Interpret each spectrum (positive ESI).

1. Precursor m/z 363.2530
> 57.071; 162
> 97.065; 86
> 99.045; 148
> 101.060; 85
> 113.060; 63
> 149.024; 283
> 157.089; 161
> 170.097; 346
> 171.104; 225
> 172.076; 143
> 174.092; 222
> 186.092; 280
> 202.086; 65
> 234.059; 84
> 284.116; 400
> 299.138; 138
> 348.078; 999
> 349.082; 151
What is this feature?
The ion is C22H35O4+. This scan alone may not settle the call. Retention 18.9 min.

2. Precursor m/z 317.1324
> 59.050; 194 [C3H7O+]
> 69.071; 298 [C5H9+]
> 95.050; 346 [C6H7O+]
> 95.086; 316 [C7H11+]
> 97.065; 795 [C6H9O+]
> 99.045; 312 [C5H7O2+]
> 101.060; 256 [C5H9O2+]
> 109.065; 193 [C7H9O+]
> 111.045; 219 [C6H7O2+]
> 111.081; 219 [C7H11O+]
> 113.060; 514 [C6H9O2+]
> 121.102; 225 [C9H13+]
> 123.081; 418 [C8H11O+]
> 170.097; 292
> 174.092; 999
> 202.087; 202 [C12H12NO2+]
> 234.059; 384 [C12H12NO2S+]
> 317.133; 408 [C17H21N2O2S+ precursor]
Annotation?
Tentative composition C17H21N2O2S+. Another ion of the same compound would help confirm this. Retention 18.9 min.

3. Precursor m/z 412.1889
> 81.071; 117 [C6H9+]
> 95.086; 139 [C7H11+]
> 121.029; 313 [C7H5O2+]
> 123.081; 126 [C8H11O+]
> 135.081; 385 [C9H11O+]
> 160.076; 132 [C10H10NO+]
> 170.097; 443
> 171.105; 640
> 174.092; 691
> 186.092; 129 [C12H12NO+]
> 203.094; 470 [C12H13NO2+•]
> 209.118; 246 [C12H17O3+]
> 227.084; 999 [C12H16ClO2+]
> 234.059; 281
> 252.089; 144 [C12H14NO5+]
> 253.082; 103
> 317.081; 103
> 394.132; 261
Which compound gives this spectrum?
Tentative composition C21H31ClNO5+. Likely class: Benzene and substituted derivatives. Retention 18.9 min.

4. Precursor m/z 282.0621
> 57.071; 44 [C4H9+]
> 60.045; 39
> 88.022; 61 [C3H6NS+]
> 95.086; 51 [C7H11+]
> 97.065; 999 [C6H9O+]
> 98.069; 41
> 107.086; 37
> 109.102; 65 [C8H13+]
> 113.060; 49 [C6H9O2+]
> 115.076; 346 [C6H11O2+]
> 121.102; 50 [C9H13+]
> 123.081; 85 [C8H11O+]
> 137.096; 40
> 167.994; 246 [C7H6NS2+]
> 222.041; 38
> 224.020; 200 [C10H10NOS2+]
> 245.154; 41
> 264.051; 118
Annotation?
C13H16NO2S2+; most likely C13H15NO2S2 as [M+H]+. No structure assigned. Likely class: Benzothiazoles. Retention 18.9 min.
Ranked candidates for C13H15NO2S2 [M+H]+: CC(=O)CC(O)CCSc1nc2ccccc2s1 (in silico) (0.07); CC(=O)CC(C)(O)CSc1nc2ccccc2s1 (in silico) (0.05); not listed (0.88)

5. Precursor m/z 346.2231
> 57.071; 166 [C4H9+]
> 81.071; 158 [C6H9+]
> 88.022; 999
> 95.086; 242 [C7H11+]
> 97.065; 685 [C6H9O+]
> 99.045; 416 [C5H7O2+]
> 99.081; 218 [C6H11O+]
> 101.060; 256 [C5H9O2+]
> 109.102; 223 [C8H13+]
> 111.081; 248 [C7H11O+]
> 113.060; 353 [C6H9O2+]
> 115.076; 199 [C6H11O2+]
> 121.102; 165 [C9H13+]
> 123.081; 262 [C8H11O+]
> 170.097; 222
> 171.105; 222
> 174.092; 247
> 186.092; 516 [C12H12NO+]
What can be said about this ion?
Tentative composition C17H32NO6+. Retention 18.9 min.

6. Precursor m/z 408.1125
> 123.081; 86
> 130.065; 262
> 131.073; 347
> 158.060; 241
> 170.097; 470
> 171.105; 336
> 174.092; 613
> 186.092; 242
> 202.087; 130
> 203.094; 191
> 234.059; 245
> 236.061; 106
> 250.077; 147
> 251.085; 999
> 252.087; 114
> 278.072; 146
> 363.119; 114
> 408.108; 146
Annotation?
Reads as calcium adduct ion (CaC13H26N3O7S+). Retention 18.9 min.

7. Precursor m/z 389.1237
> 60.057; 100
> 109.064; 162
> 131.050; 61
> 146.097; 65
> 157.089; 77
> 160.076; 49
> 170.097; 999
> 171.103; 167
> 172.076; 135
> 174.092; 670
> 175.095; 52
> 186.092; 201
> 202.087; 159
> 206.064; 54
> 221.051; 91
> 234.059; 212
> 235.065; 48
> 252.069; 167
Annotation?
By mass alone: 146.097 C10H12N+. No confident formula. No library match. Retention 18.9 min.

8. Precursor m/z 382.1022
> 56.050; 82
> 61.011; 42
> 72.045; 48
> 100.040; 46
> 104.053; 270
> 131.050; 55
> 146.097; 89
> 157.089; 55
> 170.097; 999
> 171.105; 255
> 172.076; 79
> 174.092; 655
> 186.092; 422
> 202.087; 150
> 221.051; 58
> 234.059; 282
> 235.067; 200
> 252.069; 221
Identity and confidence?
By mass alone: 146.097 C10H12N+, 56.050 C3H6N+. No confident formula. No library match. Retention 18.9 min.

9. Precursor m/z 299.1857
> 57.071; 504 [C4H9+]
> 83.086; 430 [C6H11+]
> 88.022; 407
> 95.086; 683 [C7H11+]
> 97.065; 660 [C6H9O+]
> 99.081; 704 [C6H11O+]
> 101.060; 568 [C5H9O2+]
> 107.086; 400 [C8H11+]
> 109.102; 843 [C8H13+]
> 111.045; 526 [C6H7O2+]
> 113.060; 960 [C6H9O2+]
> 121.102; 632 [C9H13+]
> 123.081; 999 [C8H11O+]
> 123.117; 436 [C9H15+]
> 137.096; 447 [C9H13O+]
> 203.094; 426
> 245.154; 559 [C16H21O2+]
> 263.164; 478
What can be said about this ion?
C16H27O5+; most likely C16H26O5 as [M+H]+. No structure assigned. Retention 18.9 min.
Ranked candidates for C16H26O5 [M+H]+: CC1CCC2(C)C(C)C(O)OC3OC4(C)CCC1C32OO4 (0.09); CC1CCC2C(C)C(O)OC3OC4(C)CCC1C32COO4 (0.03); CC1CCC2C(C)C(CO)OC3OC4(C)CCC1C32OO4 (0.03); not listed (0.85)

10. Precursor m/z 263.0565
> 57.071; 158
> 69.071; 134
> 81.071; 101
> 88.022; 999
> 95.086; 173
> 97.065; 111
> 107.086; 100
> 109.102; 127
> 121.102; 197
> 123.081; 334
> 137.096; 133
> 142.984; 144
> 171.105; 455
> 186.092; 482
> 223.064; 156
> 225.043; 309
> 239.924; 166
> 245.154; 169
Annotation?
By mass alone: 123.081 C8H11O+, 57.071 C4H9+. No confident formula. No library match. Retention 18.9 min.

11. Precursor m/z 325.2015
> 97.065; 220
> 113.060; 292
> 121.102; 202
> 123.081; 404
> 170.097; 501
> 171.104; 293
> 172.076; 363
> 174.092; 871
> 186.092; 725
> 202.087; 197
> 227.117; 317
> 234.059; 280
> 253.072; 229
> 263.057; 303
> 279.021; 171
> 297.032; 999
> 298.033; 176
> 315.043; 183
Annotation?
By mass alone: 123.081 C8H11O+, 121.102 C9H13+, 113.060 C6H9O2+, 97.065 C6H9O+. No confident formula. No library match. Retention 18.9 min.

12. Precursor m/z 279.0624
> 57.071; 103 [C4H9+]
> 60.045; 83 [C2H6NO+]
> 88.022; 999 [C3H6NS+]
> 121.102; 48 [C9H13+]
> 123.081; 143 [C8H11O+]
> 130.066; 56 [C9H8N+]
> 149.024; 519
> 155.061; 55 [C10H7N2+]
> 158.061; 129 [C10H8NO+]
> 166.986; 54
> 171.014; 138
> 171.105; 102
> 174.092; 52
> 186.092; 75 [C12H12NO+]
> 203.094; 62
> 225.098; 62
> 250.078; 62
> 251.084; 59
Identity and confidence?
Tentative composition C13H15N2OS2+. Retention 18.9 min.

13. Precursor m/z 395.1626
> 123.081; 55 [C8H11O+]
> 129.105; 96
> 130.066; 141
> 135.081; 999 [C9H11O+]
> 136.084; 67
> 156.081; 111
> 160.076; 117
> 170.097; 91
> 171.105; 122
> 172.076; 92
> 174.092; 106
> 186.092; 126
> 202.069; 78
> 203.094; 88
> 209.117; 167 [C12H17O3+]
> 227.084; 947 [C12H16ClO2+]
> 228.087; 84
> 252.069; 102
Which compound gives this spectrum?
[M+H]+ of C21H27ClO5; best candidate, uncertain: CC(C)(c1ccc(OCC(O)CO)cc1)c1ccc(OCC(O)CCl)cc1. Likely class: Benzene and substituted derivatives. Retention 18.9 min.
Ranked candidates for C21H27ClO5 [M+H]+: CC(C)(c1ccc(OCC(O)CO)cc1)c1ccc(OCC(O)CCl)cc1 (0.62); CC(C)(c1ccc(OCC(O)CO)cc1)c1ccc(OCC(Cl)CO)cc1 (0.07); CC(C)(c1ccc(OCC(O)CO)cc1)c1ccccc1OCC(O)CCl (0.03); not listed (0.28)

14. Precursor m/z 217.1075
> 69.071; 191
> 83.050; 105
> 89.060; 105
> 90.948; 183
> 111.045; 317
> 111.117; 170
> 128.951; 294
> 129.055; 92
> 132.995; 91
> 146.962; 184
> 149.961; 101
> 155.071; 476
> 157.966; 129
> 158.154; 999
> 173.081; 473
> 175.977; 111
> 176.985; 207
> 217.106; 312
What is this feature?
Tentative composition C10H17O5+. This spectrum alone may not be enough to confirm it. Retention 18.9 min.

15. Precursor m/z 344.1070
> 57.071; 138 [C4H9+]
> 90.095; 149
> 95.086; 169 [C7H11+]
> 97.065; 262 [C6H9O+]
> 99.045; 187 [C5H7O2+]
> 101.060; 136 [C5H9O2+]
> 111.081; 178 [C7H11O+]
> 113.060; 204 [C6H9O2+]
> 121.102; 158 [C9H13+]
> 123.081; 349 [C8H11O+]
> 170.097; 999
> 171.103; 214
> 172.076; 195 [C11H10NO+]
> 174.092; 825
> 202.087; 180 [C12H12NO2+]
> 234.059; 357 [C12H12NO2S+]
> 235.066; 153
> 240.232; 195
Identity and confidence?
C17H18N3O3S+; most likely C17H17N3O3S as [M+H]+. No structure assigned. Retention 18.9 min.

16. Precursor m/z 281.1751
> 57.071; 243 [C4H9+]
> 60.045; 345
> 88.022; 999
> 90.018; 269
> 95.086; 245 [C7H11+]
> 97.065; 939 [C6H9O+]
> 107.086; 327 [C8H11+]
> 109.102; 368 [C8H13+]
> 113.060; 285 [C6H9O2+]
> 115.076; 304 [C6H11O2+]
> 121.102; 313 [C9H13+]
> 123.081; 631 [C8H11O+]
> 125.096; 200 [C8H13O+]
> 137.096; 458 [C9H13O+]
> 167.994; 430
> 208.883; 228
> 245.154; 509 [C16H21O2+]
> 281.175; 199 [C16H25O4+ precursor]
Identity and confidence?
The ion is C16H25O4+. Retention 18.9 min.

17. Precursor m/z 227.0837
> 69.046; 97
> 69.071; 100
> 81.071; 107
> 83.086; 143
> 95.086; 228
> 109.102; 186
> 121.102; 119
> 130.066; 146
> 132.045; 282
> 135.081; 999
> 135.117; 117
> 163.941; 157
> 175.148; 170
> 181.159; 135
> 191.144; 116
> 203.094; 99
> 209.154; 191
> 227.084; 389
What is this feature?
By mass alone: 135.117 C10H15+, 130.066 C9H8N+, 121.102 C9H13+, 109.102 C8H13+, 95.086 C7H11+, 83.086 C6H11+, 81.071 C6H9+, 69.071 C5H9+, 69.046 C3H5N2+. Formula candidates: C12H16ClO2+ (score 0.29, explains 52%); C11H16O3P+ (score 0.24, explains 52%). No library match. Retention 18.9 min.

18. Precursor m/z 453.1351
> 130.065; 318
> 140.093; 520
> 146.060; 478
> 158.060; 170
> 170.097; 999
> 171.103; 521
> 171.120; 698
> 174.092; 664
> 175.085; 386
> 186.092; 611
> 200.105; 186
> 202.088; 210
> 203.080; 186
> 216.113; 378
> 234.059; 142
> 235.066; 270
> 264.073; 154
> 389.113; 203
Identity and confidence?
By mass alone: 130.065 C9H8N+. Commonly read as 130.065 (indole methylene), though other structures fit. No confident formula. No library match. Retention 18.9 min.

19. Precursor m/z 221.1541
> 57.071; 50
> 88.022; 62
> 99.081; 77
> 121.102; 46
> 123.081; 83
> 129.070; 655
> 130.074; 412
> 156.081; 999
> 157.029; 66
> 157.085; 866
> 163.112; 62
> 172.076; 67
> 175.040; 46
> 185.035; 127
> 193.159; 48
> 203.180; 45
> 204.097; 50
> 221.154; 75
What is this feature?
Tentative composition C14H21O2+. Much of the strong signal is not assigned to this ion. Retention 18.9 min.

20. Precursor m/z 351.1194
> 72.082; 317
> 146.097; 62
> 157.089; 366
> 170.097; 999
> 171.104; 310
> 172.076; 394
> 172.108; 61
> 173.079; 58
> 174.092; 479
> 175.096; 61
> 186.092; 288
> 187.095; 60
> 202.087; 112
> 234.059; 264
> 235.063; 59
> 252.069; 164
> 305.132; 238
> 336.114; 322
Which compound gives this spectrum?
By mass alone: 146.097 C10H12N+, 72.082 C4H10N+. No confident formula. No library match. Retention 18.9 min.

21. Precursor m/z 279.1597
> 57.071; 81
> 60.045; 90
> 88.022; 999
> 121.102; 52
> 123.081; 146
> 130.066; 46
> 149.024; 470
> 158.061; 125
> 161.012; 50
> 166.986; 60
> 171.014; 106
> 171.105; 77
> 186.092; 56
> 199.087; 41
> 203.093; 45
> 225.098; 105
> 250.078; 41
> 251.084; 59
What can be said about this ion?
Tentative composition C16H23O4+. Much of the strong signal is not assigned to this ion. Retention 18.9 min.

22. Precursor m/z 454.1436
> 130.066; 224 [C9H8N+]
> 140.093; 111
> 146.060; 482 [C9H8NO+]
> 146.097; 85 [C10H12N+]
> 157.076; 164 [C10H9N2+]
> 158.060; 243 [C10H8NO+]
> 170.097; 999
> 171.104; 251
> 171.120; 120
> 174.092; 636
> 175.086; 426
> 186.092; 317 [C12H12NO+]
> 202.087; 162 [C12H12NO2+]
> 203.081; 190
> 234.059; 144 [C12H12NO2S+]
> 235.066; 81
> 236.075; 139 [C12H14NO2S+]
> 252.069; 74 [C12H14NO3S+]
Annotation?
C23H24N3O5S+; most likely C23H23N3O5S as [M+H]+. No structure assigned. Retention 18.9 min.
Ranked candidates for C23H23N3O5S [M+H]+: CN(C)c1cccc2c(S(=O)(=O)NC(Cc3c[nH]c4ccc(O)cc34)C(=O)O)cccc12 (in silico) (0.11); not listed (0.89)

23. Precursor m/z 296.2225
> 57.071; 479 [C4H9+]
> 83.086; 225 [C6H11+]
> 88.022; 276
> 95.086; 271 [C7H11+]
> 97.065; 233 [C6H9O+]
> 99.045; 228 [C5H7O2+]
> 102.092; 161
> 107.086; 158 [C8H11+]
> 109.102; 309 [C8H13+]
> 111.081; 436 [C7H11O+]
> 113.060; 161 [C6H9O2+]
> 121.102; 336 [C9H13+]
> 123.081; 999 [C8H11O+]
> 137.097; 200 [C9H13O+]
> 167.994; 799
> 172.076; 244
> 222.041; 160
> 278.067; 302
Identity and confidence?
Tentative composition C17H30NO3+. Retention 18.9 min.

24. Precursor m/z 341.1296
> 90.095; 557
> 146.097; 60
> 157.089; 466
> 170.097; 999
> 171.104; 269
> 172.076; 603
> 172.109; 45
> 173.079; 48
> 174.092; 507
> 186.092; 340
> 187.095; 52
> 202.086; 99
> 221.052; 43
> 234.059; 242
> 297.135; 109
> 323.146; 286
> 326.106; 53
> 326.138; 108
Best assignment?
By mass alone: 146.097 C10H12N+. No confident formula. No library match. Retention 18.9 min.

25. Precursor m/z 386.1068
> 97.065; 102 [C6H9O+]
> 123.081; 135 [C8H11O+]
> 132.081; 110 [C9H10N+]
> 146.097; 118 [C10H12N+]
> 156.081; 141 [C11H10N+]
> 160.076; 283 [C10H10NO+]
> 170.097; 706
> 171.104; 784
> 172.076; 188 [C11H10NO+]
> 172.107; 100
> 174.092; 999
> 175.096; 306
> 186.092; 272 [C12H12NO+]
> 202.087; 166 [C12H12NO2+]
> 203.094; 618 [C12H13NO2+•]
> 234.059; 138 [C12H12NO2S+]
> 342.080; 102 [C18H16NO4S+]
> 386.106; 464 [C20H20NO5S+ precursor]
Best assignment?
C20H20NO5S+; most likely C20H19NO5S as [M+H]+. No structure assigned. Likely class: Naphthalenes. Retention 18.9 min.

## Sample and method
Source given for the study: environmental samples
Study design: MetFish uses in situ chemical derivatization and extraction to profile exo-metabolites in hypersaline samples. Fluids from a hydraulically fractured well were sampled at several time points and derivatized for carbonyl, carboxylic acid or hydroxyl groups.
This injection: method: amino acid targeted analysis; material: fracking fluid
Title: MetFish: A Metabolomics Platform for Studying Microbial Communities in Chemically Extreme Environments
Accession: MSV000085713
